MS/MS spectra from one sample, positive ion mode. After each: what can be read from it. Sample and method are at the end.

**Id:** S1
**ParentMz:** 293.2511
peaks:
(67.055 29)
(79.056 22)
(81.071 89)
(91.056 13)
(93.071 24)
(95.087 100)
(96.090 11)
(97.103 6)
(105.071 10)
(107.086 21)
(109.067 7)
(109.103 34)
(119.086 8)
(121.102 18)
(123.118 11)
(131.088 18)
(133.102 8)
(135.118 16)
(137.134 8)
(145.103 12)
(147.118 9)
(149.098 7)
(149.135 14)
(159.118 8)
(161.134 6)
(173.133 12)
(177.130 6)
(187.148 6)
Tentatively the lipid FA 18:3 methyl ester (C19H32O2, [M+H]+). It comes off at 449 s.

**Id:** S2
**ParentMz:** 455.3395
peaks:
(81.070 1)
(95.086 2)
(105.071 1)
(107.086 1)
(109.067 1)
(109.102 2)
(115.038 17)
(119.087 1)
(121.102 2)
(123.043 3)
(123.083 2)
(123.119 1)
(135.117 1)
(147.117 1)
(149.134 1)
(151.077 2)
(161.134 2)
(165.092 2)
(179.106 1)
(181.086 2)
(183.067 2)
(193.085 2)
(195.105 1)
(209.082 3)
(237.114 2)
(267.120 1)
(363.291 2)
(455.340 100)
Best ion formula, uncertain: C24H48NaO6+. A better scan would help confirm this. It comes off at 436 s.

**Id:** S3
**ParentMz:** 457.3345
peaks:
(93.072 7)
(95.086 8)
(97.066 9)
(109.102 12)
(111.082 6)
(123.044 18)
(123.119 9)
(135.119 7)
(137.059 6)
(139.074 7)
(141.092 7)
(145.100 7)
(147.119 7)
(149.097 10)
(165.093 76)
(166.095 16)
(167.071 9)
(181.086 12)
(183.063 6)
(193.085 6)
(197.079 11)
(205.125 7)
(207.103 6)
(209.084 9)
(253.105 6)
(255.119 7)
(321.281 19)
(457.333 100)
Main product ions: 321.281 C21H37O2+, 181.086 C10H13O3+, 165.093 C10H13O2+, 109.102 C8H13+. Best ion formula, uncertain: C29H45O4+. It comes off at 448 s.
Structure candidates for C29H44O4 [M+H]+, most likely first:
- CC(=CCCC(C)=CCCC1(C)CCc2c(C)c(O)c(C)c(C)c2O1)CCC=C(CO)CO: 0.44
- something else: 0.56

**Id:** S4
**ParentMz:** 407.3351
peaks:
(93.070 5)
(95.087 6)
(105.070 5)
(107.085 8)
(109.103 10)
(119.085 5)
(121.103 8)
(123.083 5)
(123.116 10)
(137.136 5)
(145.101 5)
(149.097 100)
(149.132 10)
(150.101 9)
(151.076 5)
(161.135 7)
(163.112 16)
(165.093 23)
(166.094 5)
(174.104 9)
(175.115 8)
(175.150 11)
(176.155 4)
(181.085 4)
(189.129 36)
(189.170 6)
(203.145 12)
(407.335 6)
Best ion formula, uncertain: C29H43O+. This ion alone may not settle the call. It comes off at 438 s.

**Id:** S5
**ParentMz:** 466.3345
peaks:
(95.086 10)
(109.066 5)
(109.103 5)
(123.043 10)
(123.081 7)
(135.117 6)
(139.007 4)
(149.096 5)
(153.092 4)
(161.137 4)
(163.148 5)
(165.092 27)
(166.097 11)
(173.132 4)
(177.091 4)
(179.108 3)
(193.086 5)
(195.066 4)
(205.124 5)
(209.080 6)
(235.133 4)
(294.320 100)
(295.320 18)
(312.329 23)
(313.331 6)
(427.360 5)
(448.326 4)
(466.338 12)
Likely the lipid LPE O-18:1 (C23H48NO6P, [M+H]+). A better scan would help confirm this. It comes off at 440 s.

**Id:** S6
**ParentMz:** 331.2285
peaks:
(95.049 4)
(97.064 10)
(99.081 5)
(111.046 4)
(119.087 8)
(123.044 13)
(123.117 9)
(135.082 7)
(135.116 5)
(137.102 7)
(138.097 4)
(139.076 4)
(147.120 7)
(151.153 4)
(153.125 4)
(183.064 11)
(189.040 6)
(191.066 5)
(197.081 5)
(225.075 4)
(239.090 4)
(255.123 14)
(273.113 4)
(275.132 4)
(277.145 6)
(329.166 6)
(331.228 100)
The ion is C19H32NaO3+. This ion alone may not settle the call. It comes off at 460 s.

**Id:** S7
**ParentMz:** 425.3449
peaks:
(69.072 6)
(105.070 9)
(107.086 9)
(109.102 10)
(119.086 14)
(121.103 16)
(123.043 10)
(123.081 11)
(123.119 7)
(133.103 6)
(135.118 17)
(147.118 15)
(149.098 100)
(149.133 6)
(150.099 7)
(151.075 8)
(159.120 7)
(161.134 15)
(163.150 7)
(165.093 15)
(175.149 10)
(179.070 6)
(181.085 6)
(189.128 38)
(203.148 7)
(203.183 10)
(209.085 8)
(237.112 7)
[M+H]+ of C29H44O2; a weak lead is alpha-Tocotrienol, CC(C)=CCCC(C)=CCCC(C)=CCCC1(C)CCc2c(C)c(O)c(C)c(C)c2O1 or something close to it. It comes off at 439 s.
Structure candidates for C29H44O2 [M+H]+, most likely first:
- alpha-Tocotrienol, CC(C)=CCCC(C)=CCCC(C)=CCCC1(C)CCc2c(C)c(O)c(C)c(C)c2O1: 0.42
- CC(=CCCC(C)=CCCC(C)=CCCC1(C)CCc2c(C)cc(C)c(C)c2O1)CO (in silico): 0.10
- something else: 0.48

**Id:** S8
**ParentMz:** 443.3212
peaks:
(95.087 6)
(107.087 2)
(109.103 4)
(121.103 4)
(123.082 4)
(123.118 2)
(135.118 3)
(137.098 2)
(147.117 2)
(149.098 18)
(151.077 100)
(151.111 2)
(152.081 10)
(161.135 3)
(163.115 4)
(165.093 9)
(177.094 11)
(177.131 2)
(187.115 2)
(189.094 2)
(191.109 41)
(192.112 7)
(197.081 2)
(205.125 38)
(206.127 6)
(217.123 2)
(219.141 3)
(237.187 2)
[M+H]+ of C28H42O4; a weak lead is CC(=CCCC1(C)CCc2c(C)c(O)cc(C)c2O1)CCC=C(C)CCCC(C)C(=O)O or something close to it. Class: Prenol lipids. It comes off at 469 s.
Structure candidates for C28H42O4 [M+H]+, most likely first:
- CC(=CCCC1(C)CCc2c(C)c(O)cc(C)c2O1)CCC=C(C)CCCC(C)C(=O)O: 0.08
- COc1cc(C)c2c(c1)CCC(C)(CCC=C(C)CCC=C(C)CCCC(C)C(=O)O)O2: 0.08
- CC(=CCCC1(C)CCc2cc(O)c(C)c(C)c2O1)CCC=C(C)CCCC(C)C(=O)O (in silico): 0.07
- COC(=O)C(C)CCCC(C)=CCCC(C)=CCCC1(C)CCc2cc(O)cc(C)c2O1: 0.04
- something else: 0.73

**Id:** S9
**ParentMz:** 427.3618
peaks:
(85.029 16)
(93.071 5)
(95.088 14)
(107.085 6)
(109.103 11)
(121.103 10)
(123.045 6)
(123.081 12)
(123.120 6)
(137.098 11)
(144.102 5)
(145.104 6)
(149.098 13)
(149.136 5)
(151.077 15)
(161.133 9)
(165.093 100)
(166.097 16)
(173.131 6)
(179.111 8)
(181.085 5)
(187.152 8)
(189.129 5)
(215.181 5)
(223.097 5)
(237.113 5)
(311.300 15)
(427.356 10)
Best ion formula, uncertain: C29H47O2+. A better scan would help confirm this. It comes off at 440 s.

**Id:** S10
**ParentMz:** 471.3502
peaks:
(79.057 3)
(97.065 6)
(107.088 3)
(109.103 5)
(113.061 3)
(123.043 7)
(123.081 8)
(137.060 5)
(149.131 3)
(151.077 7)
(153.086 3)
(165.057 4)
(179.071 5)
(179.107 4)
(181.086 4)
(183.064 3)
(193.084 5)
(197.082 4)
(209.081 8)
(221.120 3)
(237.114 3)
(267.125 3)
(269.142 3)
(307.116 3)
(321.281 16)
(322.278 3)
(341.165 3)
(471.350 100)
Best ion formula, uncertain: C30H47O4+. It comes off at 465 s.

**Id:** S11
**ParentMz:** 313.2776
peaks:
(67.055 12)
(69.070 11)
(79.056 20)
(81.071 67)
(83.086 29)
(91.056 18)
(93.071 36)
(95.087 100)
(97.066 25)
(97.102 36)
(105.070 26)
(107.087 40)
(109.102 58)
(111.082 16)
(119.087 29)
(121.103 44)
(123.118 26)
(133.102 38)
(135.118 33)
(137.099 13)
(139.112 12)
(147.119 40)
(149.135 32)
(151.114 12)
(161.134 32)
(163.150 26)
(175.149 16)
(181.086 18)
Likely formula C19H36O3 ([M+H]+, ion C19H37O3+). It comes off at 459 s.

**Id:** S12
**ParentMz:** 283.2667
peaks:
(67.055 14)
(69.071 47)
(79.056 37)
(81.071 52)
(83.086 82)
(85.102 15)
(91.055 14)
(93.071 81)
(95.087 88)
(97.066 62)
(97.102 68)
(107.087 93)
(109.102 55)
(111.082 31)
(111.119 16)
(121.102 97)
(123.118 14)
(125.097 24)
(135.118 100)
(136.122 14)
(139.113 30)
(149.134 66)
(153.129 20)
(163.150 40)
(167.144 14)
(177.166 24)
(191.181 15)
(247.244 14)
Precursor loses 2 H2O to 247.244. Likely formula C18H34O2 ([M+H]+, ion C18H35O2+). Class: Fatty Acyls. It comes off at 431 s.

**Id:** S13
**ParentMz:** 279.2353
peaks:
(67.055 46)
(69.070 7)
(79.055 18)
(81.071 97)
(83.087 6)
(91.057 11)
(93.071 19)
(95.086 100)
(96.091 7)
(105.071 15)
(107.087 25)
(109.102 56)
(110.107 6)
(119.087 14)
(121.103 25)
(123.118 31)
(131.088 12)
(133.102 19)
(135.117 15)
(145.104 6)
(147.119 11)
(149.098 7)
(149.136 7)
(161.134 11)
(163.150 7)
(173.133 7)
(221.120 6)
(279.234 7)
Likely the lipid FA 18:3 (C18H30O2, [M+H]+). It comes off at 459 s.

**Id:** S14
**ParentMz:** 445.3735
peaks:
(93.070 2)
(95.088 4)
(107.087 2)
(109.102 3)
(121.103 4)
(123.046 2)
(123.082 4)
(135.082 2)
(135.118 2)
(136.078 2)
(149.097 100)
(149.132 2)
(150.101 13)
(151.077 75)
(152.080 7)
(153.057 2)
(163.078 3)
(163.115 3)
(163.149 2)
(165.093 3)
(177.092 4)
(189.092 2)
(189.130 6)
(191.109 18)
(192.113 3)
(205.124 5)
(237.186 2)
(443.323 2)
Best ion formula, uncertain: C29H49O3+. This spectrum alone may not be enough to confirm it. It comes off at 467 s.

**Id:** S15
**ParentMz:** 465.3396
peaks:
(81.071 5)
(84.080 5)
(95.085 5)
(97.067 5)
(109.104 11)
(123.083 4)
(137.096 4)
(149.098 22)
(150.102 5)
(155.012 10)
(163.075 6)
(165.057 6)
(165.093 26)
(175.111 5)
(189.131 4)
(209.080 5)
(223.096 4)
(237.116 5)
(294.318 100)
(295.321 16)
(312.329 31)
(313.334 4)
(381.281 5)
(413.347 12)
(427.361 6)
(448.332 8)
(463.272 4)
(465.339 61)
Best ion formula, uncertain: C24H50O6P+. A better scan would help confirm this. Some main peaks are unassigned, so the spectrum may be mixed. It comes off at 438 s.

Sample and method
Organism or sample type: Mus musculus
Acquired on: maXis
Preparation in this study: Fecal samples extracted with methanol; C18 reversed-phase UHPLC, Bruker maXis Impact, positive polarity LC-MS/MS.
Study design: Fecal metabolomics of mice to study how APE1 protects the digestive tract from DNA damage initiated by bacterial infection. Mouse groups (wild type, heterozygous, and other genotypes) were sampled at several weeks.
Sample metadata: material: feces; method: C18 RP-UHPLC, positive mode, maXis Impact; extract: methanol
Data set: SEED Mouse Fecal
Repository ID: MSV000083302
